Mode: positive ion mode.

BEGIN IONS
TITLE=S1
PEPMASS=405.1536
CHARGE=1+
227.106 51 C15H15O2+
241.122 47 C16H17O2+
269.118 61 C17H17O3+
283.097 49 C17H15O4+
283.133 57 C18H19O3+
301.109 50
311.128 50 C19H19O4+
329.103 43 C18H17O6+
329.141 54
343.117 45 C19H19O6+
343.155 65 C20H23O5+
371.151 48
389.115 64
389.167 100
END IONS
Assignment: Best ion formula, uncertain: C21H25O8+. This scan alone may not settle the call. tR 4.8 min.

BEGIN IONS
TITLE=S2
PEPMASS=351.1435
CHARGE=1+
157.101 21 C12H13+
185.096 24 C13H13O+
199.111 21 C14H15O+
227.107 27 C15H15O2+
241.122 22 C16H17O2+
245.117 31 C15H17O3+
259.133 20 C16H19O3+
273.113 27 C16H17O4+
287.128 36 C17H19O4+
305.140 26
315.123 23 C18H19O5+
319.128 33
333.136 46
351.146 100 C18H23O7+ (precursor)
END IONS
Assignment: Ion C18H23O7+, likely [M+H]+ of C18H22O7; structure open. tR 4.8 min.

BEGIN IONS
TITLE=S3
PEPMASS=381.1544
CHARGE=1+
215.106 29 C14H15O2+
229.122 28 C15H17O2+
243.101 25 C15H15O3+
257.117 41 C16H17O3+
271.133 25 C17H19O3+
275.128 27 C16H19O4+
285.112 30 C17H17O4+
299.128 25 C18H19O4+
303.124 34 C17H19O5+
317.139 41 C18H21O5+
345.134 35 C19H21O6+
349.136 29
363.146 61
381.155 100 C19H25O8+ (precursor)
END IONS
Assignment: Ion C19H25O8+, likely [M+H]+ of C19H24O8; structure open. tR 4.8 min.

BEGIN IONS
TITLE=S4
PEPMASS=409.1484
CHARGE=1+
229.122 12 C15H17O2+
243.101 13 C15H15O3+
285.112 22 C17H17O4+
299.128 15 C18H19O4+
303.124 13
313.108 14 C18H17O5+
327.123 14 C19H19O5+
331.120 16
345.134 26 C19H21O6+
363.145 15 C19H23O7+
373.126 16
377.126 14
391.137 28
409.149 100 C20H25O9+ (precursor)
END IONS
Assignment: Ion C20H25O9+, likely [M+H]+ of C20H24O9; structure open. tR 4.8 min.

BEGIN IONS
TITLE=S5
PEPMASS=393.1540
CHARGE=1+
227.107 17 C15H15O2+
241.123 17 C16H17O2+
269.118 18 C17H17O3+
283.134 12 C18H19O3+
287.128 18 C17H19O4+
301.144 13 C18H21O4+
311.128 12 C19H19O4+
315.125 18
329.139 18 C19H21O5+
347.151 16
357.133 15 C20H21O6+
361.135 15
375.145 27 C20H23O7+
393.156 100 C20H25O8+ (precursor)
END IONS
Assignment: Ion C20H25O8+, likely [M+H]+ of C20H24O8; structure open. tR 4.8 min.

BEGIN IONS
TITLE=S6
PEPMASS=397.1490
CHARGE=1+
213.091 36 C14H13O2+
231.101 35 C14H15O3+
255.102 34 C16H15O3+
259.097 37 C15H15O4+
273.113 50 C16H17O4+
287.128 34 C17H19O4+
301.107 44 C17H17O5+
319.119 42 C17H19O6+
333.135 42
347.114 36
361.128 36 C19H21O7+
365.131 59
379.137 47
397.147 100 C19H25O9+ (precursor)
END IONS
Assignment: Ion C19H25O9+, likely [M+H]+ of C19H24O9; structure open. tR 4.8 min.

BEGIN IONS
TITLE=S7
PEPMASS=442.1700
301.106 44 C17H17O5+
315.123 41 C18H19O5+
329.107 41
329.133 40
343.151 40
347.112 59 C18H19O7+
361.128 59 C19H21O7+
375.105 40
379.138 60 C19H23O8+
389.116 49
389.166 52
407.127 100
407.172 56
425.137 51
END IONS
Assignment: The ion is C20H28NO10+. tR 4.8 min.

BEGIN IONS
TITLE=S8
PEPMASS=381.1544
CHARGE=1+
201.091 23 C13H13O2+
215.107 30 C14H15O2+
229.121 29
243.101 25 C15H15O3+
257.117 40 C16H17O3+
271.133 27 C17H19O3+
285.112 36 C17H17O4+
299.128 26 C18H19O4+
303.124 37
317.139 39 C18H21O5+
335.150 28
345.133 43 C19H21O6+
363.146 53
381.156 100 C19H25O8+ (precursor)
END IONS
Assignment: Ion C19H25O8+, likely [M+H]+ of C19H24O8; structure open. tR 4.9 min.

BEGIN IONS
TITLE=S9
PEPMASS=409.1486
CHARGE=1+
211.112 12 C15H15O+
215.107 12 C14H15O2+
243.102 14 C15H15O3+
285.113 15 C17H17O4+
303.123 13 C17H19O5+
313.107 16 C18H17O5+
313.144 13 C19H21O4+
331.119 18
345.134 17 C19H21O6+
363.144 13 C19H23O7+
373.124 12
377.123 14 C19H21O8+
391.136 24
409.148 100 C20H25O9+ (precursor)
END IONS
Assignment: Ion C20H25O9+, likely [M+H]+ of C20H24O9; structure open. tR 4.9 min.

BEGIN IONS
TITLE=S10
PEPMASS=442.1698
301.107 56 C17H17O5+
315.123 48 C18H19O5+
329.139 51 C19H21O5+
347.112 60 C18H19O7+
361.128 68 C19H21O7+
361.165 58
375.103 51
379.136 56
389.114 44
389.163 70
393.116 49
407.127 100
407.173 49
425.136 52
END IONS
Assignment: Ion C20H28NO10+, likely [M+NH4]+ of C20H24O10; structure open. tR 5.0 min.

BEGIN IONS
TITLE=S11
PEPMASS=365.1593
199.111 29 C14H15O+
213.091 26 C14H13O2+
227.107 28 C15H15O2+
241.122 38 C16H17O2+
259.132 32 C16H19O3+
273.113 28
287.128 36 C17H19O4+
301.144 44 C18H21O4+
319.155 27 C18H23O5+
329.138 37 C19H21O5+
333.142 28
347.112 26
347.152 58
365.161 100 C19H25O7+ (precursor)
END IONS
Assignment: Ion C19H25O7+, likely [M+H]+ of C19H24O7; structure open. tR 5.0 min.

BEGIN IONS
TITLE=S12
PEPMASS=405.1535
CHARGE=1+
211.112 7 C15H15O+
239.106 6 C16H15O2+
253.123 7 C17H17O2+
299.128 9 C18H19O4+
313.143 6 C19H21O4+
327.125 7
341.139 7 C20H21O5+
345.133 7 C19H21O6+
359.149 10 C20H23O6+
369.133 6 C21H21O6+
373.135 10
387.146 14
387.191 8
405.154 100 C21H25O8+ (precursor)
END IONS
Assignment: Best ion formula, uncertain: C21H25O8+. tR 5.0 min.

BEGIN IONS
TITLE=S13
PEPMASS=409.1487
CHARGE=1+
243.100 12
257.117 14 C16H17O3+
285.112 19 C17H17O4+
299.128 14 C18H19O4+
303.123 13 C17H19O5+
313.107 16 C18H17O5+
327.123 14 C19H19O5+
331.118 19 C18H19O6+
345.134 20 C19H21O6+
359.114 12
373.124 12
377.124 12 C19H21O8+
391.136 27
409.148 100 C20H25O9+ (precursor)
END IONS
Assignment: Ion C20H25O9+, likely [M+H]+ of C20H24O9; structure open. tR 5.0 min.

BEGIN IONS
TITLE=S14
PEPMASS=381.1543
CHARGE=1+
211.112 23 C15H15O+
215.107 33 C14H15O2+
257.116 33 C16H17O3+
271.133 27 C17H19O3+
275.128 24 C16H19O4+
285.112 30 C17H17O4+
299.128 25 C18H19O4+
303.123 40 C17H19O5+
317.139 39 C18H21O5+
335.150 26 C18H23O6+
345.134 32 C19H21O6+
349.134 23
363.145 49
381.154 100 C19H25O8+ (precursor)
END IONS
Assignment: Ion C19H25O8+, likely [M+H]+ of C19H24O8; structure open. tR 5.0 min.

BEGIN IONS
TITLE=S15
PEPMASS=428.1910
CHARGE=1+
273.112 37
287.128 56 C17H19O4+
301.144 35 C18H21O4+
315.123 52 C18H19O5+
329.138 42 C19H21O5+
333.134 46 C18H21O6+
347.149 57 C19H23O6+
365.120 40
365.160 42 C19H25O7+
375.144 81 C20H23O7+
379.142 41
393.116 44
393.158 100
411.172 55
END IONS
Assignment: Ion C20H30NO9+, likely [M+NH4]+ of C20H26O9; structure open. tR 5.0 min.

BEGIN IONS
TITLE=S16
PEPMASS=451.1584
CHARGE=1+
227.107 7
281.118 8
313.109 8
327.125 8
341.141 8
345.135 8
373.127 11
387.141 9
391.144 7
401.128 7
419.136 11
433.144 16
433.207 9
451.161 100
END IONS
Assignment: Likely metal adduct ion. tR 5.0 min.

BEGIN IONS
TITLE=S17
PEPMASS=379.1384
213.091 13 C14H13O2+
227.106 13 C15H15O2+
241.123 13 C16H17O2+
255.101 15 C16H15O3+
287.128 14 C17H19O4+
301.107 18 C17H17O5+
315.123 17 C18H19O5+
315.159 18
333.134 16 C18H21O6+
343.155 13
347.159 12
361.128 21 C19H21O7+
361.166 22
379.138 100 C19H23O8+ (precursor)
END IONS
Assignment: Ion C19H23O8+, likely [M+H]+ of C19H22O8; structure open. tR 5.0 min.

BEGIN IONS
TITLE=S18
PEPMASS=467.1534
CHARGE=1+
255.102 9 C16H15O3+
269.117 10 C17H17O3+
283.133 10 C18H19O3+
311.128 12 C19H19O4+
315.124 10
325.144 10 C20H21O4+
329.102 9 C18H17O6+
343.118 9 C19H19O6+
371.112 11 C20H19O7+
375.145 10 C20H23O7+
389.120 11
435.129 9 C21H23O10+
449.135 14
467.154 100 C22H27O11+ (precursor)
END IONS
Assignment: Best ion formula, uncertain: C22H27O11+. Another ion of the same compound would help confirm this. tR 5.1 min.

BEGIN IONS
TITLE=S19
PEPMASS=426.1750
285.113 39 C17H17O4+
299.128 28 C18H19O4+
313.107 42 C18H17O5+
331.118 35 C18H19O6+
345.133 63 C19H21O6+
363.144 56 C19H23O7+
373.125 50
373.168 37
377.121 28
391.136 100
391.178 38
394.152 29
408.172 29
409.146 68
END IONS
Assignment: Ion C20H28NO9+, likely [M+NH4]+ of C20H24O9; structure open. tR 5.1 min.

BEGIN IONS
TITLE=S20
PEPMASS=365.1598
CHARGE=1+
173.096 32 C12H13O+
227.107 33 C15H15O2+
241.122 38 C16H17O2+
255.138 26 C17H19O2+
259.132 31 C16H19O3+
269.117 27 C17H17O3+
283.133 27 C18H19O3+
287.129 40 C17H19O4+
301.144 43 C18H21O4+
319.155 33
329.138 33 C19H21O5+
333.142 26
347.152 48
365.161 100 C19H25O7+ (precursor)
END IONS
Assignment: Ion C19H25O7+, likely [M+H]+ of C19H24O7; structure open. tR 5.1 min.

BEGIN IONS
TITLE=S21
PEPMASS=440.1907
281.117 28 C18H17O3+
299.128 40 C18H19O4+
313.144 30 C19H21O4+
327.123 44 C19H19O5+
341.138 32 C20H21O5+
345.134 37 C19H21O6+
359.150 67 C20H23O6+
366.156 54 C18H24NO7+
377.161 44
387.143 55 C21H23O7+
405.116 31
405.157 100
408.166 34 C20H26NO8+
423.171 54
END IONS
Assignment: The ion is C21H30NO9+. tR 5.1 min.

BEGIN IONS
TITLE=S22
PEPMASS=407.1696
255.102 18 C16H15O3+
269.117 21 C17H17O3+
283.133 16 C18H19O3+
287.128 16 C17H19O4+
301.107 16 C17H17O5+
301.144 23 C18H21O4+
329.140 23
343.154 22 C20H23O5+
361.129 16 C19H21O7+
361.164 17 C20H25O6+
375.154 18
389.115 21
389.164 33
407.171 100 C21H27O8+ (precursor)
END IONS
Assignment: Ion C21H27O8+, likely [M+H]+ of C21H26O8; structure open. tR 5.1 min.

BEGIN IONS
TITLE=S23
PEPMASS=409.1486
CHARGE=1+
239.107 13 C16H15O2+
241.123 13 C16H17O2+
257.117 13 C16H17O3+
271.098 13
285.112 18 C17H17O4+
299.128 15 C18H19O4+
303.123 14 C17H19O5+
313.107 12 C18H17O5+
331.118 18 C18H19O6+
345.134 15 C19H21O6+
377.123 13 C19H21O8+
391.134 24
391.178 14
409.148 100 C20H25O9+ (precursor)
END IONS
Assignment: Ion C20H25O9+, likely [M+H]+ of C20H24O9; structure open. tR 5.1 min.

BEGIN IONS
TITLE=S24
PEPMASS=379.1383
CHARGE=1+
213.091 11 C14H13O2+
227.107 12 C15H15O2+
241.122 12 C16H17O2+
273.113 14 C16H17O4+
287.128 14 C17H19O4+
301.112 11
301.140 11
315.123 13 C18H19O5+
315.159 13
333.134 12 C18H21O6+
343.154 11
361.129 19 C19H21O7+
361.168 20
379.137 100 C19H23O8+ (precursor)
END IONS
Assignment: Best ion formula, uncertain: C19H23O8+. tR 5.1 min.

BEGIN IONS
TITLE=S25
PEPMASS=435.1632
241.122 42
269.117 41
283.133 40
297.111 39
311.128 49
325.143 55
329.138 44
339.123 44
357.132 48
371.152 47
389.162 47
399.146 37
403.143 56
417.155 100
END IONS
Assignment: Unknown. tR 5.2 min.

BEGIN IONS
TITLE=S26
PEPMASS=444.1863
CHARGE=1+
285.112 47 C17H17O4+
289.107 39
303.123 52 C17H19O5+
331.117 63 C18H19O6+
345.133 41 C19H21O6+
349.128 70 C18H21O7+
359.111 39
363.144 69 C19H23O7+
377.123 54 C19H21O8+
381.155 64 C19H25O8+
391.136 77
395.135 43 C19H23O9+
409.148 100
427.160 43 C20H27O10+
END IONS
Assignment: Ion C20H30NO10+, likely [M+NH4]+ of C20H26O10; structure open. tR 5.2 min.

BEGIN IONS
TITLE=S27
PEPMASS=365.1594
171.117 30 C13H15+
199.112 29 C14H15O+
227.107 29 C15H15O2+
241.122 31 C16H17O2+
245.116 25
283.133 25 C18H19O3+
287.128 36 C17H19O4+
291.130 32
301.144 41 C18H21O4+
319.155 31 C18H23O5+
329.139 30 C19H21O5+
333.142 42
347.150 53
365.161 100 C19H25O7+ (precursor)
END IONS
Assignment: Ion C19H25O7+, likely [M+H]+ of C19H24O7; structure open. tR 5.2 min.

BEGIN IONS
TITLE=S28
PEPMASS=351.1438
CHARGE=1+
157.101 25 C12H13+
199.112 25 C14H15O+
203.106 23 C13H15O2+
231.101 25 C14H15O3+
241.122 24 C16H17O2+
245.116 31
259.133 27 C16H19O3+
273.113 28
287.128 36 C17H19O4+
291.125 23
305.139 30 C17H21O5+
319.124 23
333.134 39
351.144 100 C18H23O7+ (precursor)
END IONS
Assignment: Ion C18H23O7+, likely [M+H]+ of C18H22O7; structure open. tR 5.2 min.

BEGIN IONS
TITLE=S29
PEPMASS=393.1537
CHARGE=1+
227.107 14 C15H15O2+
241.122 15 C16H17O2+
255.101 14 C16H15O3+
269.117 17 C17H17O3+
283.133 13 C18H19O3+
287.128 17 C17H19O4+
301.144 15 C18H21O4+
315.123 20 C18H19O5+
329.139 19 C19H21O5+
347.150 15 C19H23O6+
357.133 18 C20H21O6+
361.133 17
375.142 30
393.154 100 C20H25O8+ (precursor)
END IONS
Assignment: Ion C20H25O8+, likely [M+H]+ of C20H24O8; structure open. tR 5.2 min.

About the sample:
Source given for the study: environmental samples
MS platform: Q Exactive
Sample: method: C18 reverse phase, Q Exactive, positive ESI; setting: Station M; extract: solid phase extraction (PPL), methanol; material: dissolved organic matter from seawater (PPL extract)
Title: Lab ETNP 2017 and 2018
Tags: DOM, marine metabolomes
